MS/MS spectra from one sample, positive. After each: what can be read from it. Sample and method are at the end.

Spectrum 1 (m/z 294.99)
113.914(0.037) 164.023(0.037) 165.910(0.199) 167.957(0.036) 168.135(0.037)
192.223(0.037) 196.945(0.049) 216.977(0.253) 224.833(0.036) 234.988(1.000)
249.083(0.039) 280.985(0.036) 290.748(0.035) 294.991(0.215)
Likely inorganic or metal-containing ion. Retention 16.4 min.

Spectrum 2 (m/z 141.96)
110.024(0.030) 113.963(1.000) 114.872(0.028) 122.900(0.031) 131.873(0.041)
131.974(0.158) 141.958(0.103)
Likely inorganic or metal-containing ion. Retention 16.4 min.

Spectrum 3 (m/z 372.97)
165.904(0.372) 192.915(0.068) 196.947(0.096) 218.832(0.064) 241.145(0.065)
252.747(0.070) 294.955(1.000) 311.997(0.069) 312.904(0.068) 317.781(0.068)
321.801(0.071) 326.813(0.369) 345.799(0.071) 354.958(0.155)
Likely inorganic or metal-containing ion. Retention 16.7 min.

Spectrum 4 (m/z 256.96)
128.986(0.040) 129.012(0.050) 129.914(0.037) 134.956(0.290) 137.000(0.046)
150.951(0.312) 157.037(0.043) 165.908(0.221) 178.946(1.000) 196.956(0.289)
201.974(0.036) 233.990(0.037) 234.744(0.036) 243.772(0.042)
Likely inorganic or metal-containing ion. Retention 17.8 min.

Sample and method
Species: Paenibacillus larvae
MS platform: LTQ Orbitrap XL
Strain: 04-309
Method: HCD fragmentation
Data set: Extracts and Fractions from Paenibacillus larvae
